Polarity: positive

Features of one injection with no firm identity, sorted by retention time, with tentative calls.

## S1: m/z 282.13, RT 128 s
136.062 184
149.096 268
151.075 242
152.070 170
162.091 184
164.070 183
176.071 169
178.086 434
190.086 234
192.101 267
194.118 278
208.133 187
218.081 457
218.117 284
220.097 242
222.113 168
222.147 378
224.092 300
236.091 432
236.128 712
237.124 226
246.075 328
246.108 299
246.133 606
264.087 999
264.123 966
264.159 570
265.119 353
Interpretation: By mass alone: 136.062 C5H6N5+. Often a marker: 136.062 (protonated adenine); isomers are possible.

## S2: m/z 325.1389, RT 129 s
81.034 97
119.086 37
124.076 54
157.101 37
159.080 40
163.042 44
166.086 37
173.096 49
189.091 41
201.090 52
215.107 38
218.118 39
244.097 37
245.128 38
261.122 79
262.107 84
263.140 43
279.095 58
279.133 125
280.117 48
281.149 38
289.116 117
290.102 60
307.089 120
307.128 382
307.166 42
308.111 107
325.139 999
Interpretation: By mass alone: 157.101 C12H13+, 124.076 C7H10NO+, 119.086 C9H11+, 81.034 C5H5O+.

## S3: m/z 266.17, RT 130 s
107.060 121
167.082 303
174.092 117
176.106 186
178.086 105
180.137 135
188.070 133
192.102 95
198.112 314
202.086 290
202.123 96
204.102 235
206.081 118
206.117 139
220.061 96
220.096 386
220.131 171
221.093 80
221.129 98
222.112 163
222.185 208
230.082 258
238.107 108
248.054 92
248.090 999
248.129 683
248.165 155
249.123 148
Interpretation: By mass alone: 107.060 C6H7N2+.

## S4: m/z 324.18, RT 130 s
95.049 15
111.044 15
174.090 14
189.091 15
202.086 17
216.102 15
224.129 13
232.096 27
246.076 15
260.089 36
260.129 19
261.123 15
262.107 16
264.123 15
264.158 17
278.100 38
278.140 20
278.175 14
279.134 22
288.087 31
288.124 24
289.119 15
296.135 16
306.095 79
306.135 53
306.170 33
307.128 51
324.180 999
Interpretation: By mass alone: 111.044 C6H7O2+, 95.049 C6H7O+.

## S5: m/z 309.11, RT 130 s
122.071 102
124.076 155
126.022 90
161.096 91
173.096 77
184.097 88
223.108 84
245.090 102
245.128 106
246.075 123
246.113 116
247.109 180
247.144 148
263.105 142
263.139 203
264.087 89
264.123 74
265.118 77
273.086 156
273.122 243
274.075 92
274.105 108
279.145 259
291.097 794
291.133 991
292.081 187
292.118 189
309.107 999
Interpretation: By mass alone: 124.076 C7H10NO+, 122.071 C6H8N3+.

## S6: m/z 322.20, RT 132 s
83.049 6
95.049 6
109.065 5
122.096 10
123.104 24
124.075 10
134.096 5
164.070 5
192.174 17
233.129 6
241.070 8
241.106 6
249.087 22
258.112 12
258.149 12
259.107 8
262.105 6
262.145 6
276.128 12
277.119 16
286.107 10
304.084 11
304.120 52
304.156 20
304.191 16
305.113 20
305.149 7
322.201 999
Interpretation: By mass alone: 134.096 C9H12N+, 124.075 C7H10NO+, 122.096 C8H12N+, 109.065 C7H9O+, 83.049 C5H7O+.

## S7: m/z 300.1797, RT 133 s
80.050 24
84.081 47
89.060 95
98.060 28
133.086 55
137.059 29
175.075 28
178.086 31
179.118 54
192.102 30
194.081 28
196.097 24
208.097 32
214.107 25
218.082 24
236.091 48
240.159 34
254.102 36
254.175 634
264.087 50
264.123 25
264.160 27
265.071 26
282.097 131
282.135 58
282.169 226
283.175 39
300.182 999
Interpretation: By mass alone: 133.086 C6H13O3+, 89.060 C4H9O2+, 84.081 C5H10N+.

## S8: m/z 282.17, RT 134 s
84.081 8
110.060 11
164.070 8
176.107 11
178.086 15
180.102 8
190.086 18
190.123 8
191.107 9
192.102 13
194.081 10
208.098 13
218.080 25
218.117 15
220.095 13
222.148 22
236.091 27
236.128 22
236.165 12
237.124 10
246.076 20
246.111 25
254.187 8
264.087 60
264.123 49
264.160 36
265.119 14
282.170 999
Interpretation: By mass alone: 110.060 C6H8NO+, 84.081 C5H10N+.

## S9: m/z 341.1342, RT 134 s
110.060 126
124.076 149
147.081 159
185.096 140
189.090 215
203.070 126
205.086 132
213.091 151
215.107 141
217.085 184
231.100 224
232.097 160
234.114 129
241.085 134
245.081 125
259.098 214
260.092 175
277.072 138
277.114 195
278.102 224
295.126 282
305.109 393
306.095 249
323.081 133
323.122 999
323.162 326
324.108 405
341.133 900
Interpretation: By mass alone: 124.076 C7H10NO+, 110.060 C6H8NO+.

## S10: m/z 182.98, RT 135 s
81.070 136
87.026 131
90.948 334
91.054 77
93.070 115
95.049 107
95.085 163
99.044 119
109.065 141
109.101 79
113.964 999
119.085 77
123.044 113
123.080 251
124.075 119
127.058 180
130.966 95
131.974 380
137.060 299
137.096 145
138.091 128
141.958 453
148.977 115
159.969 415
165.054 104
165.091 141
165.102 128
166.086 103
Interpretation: Likely inorganic or metal-containing ion. (p = 0.80)

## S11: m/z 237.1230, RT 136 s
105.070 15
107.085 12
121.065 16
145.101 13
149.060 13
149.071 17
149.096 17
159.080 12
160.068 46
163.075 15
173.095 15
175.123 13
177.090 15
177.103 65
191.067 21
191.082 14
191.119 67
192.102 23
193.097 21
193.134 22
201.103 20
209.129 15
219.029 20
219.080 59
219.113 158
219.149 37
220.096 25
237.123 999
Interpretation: By mass alone: 149.096 C10H13O+, 121.065 C8H9O+, 107.085 C8H11+, 105.070 C8H9+.

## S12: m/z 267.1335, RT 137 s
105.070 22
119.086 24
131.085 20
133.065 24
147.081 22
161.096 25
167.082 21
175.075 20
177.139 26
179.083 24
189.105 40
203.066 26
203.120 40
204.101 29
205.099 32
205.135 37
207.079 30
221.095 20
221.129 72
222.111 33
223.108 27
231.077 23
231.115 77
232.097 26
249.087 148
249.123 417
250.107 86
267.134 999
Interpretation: By mass alone: 167.082 C8H11N2O2+, 119.086 C9H11+, 105.070 C8H9+.

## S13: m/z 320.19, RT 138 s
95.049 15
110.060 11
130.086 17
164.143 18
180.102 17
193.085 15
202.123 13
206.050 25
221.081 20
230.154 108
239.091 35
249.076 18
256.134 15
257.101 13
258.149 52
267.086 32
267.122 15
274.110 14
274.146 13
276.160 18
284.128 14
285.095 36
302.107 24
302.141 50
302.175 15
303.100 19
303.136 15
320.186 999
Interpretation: By mass alone: 164.143 C11H18N+, 130.086 C6H12NO2+, 110.060 C6H8NO+, 95.049 C6H7O+.

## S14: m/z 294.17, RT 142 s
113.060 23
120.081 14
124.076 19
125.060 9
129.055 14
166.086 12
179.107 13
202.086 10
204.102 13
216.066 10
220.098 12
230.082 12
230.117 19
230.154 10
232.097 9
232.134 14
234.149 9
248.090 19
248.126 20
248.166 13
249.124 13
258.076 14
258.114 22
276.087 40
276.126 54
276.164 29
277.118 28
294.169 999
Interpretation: By mass alone: 166.086 C9H12NO2+, 129.055 C6H9O3+, 125.060 C7H9O2+, 124.076 C7H10NO+, 120.081 C8H10N+, 113.060 C6H9O2+. Often a marker: 120.081 (phenylalanine immonium); isomers are possible.

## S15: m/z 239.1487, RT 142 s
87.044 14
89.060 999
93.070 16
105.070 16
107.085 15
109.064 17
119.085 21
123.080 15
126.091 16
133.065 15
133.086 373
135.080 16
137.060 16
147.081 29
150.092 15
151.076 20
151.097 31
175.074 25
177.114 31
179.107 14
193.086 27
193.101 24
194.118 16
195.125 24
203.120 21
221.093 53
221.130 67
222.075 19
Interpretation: By mass alone: 133.086 C6H13O3+, 89.060 C4H9O2+. Often a marker: 133.086 (polyethylene glycol unit), 89.060 (polyethylene glycol unit); isomers are possible.
